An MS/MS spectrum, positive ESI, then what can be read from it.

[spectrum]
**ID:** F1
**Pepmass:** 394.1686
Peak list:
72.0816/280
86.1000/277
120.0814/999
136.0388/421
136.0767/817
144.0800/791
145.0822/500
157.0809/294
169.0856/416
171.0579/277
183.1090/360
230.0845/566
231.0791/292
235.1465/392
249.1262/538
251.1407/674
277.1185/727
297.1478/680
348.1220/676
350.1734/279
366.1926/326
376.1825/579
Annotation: Best ion formula, uncertain: C19H25N2O7+. The selected precursor is its M+1 isotope peak. Observed at 10.3 min.

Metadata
Source given for the study: vinegar
Mass spectrometer: Agilent 5977B,  TripleTOF5600
Material: commercial vinegar
Project: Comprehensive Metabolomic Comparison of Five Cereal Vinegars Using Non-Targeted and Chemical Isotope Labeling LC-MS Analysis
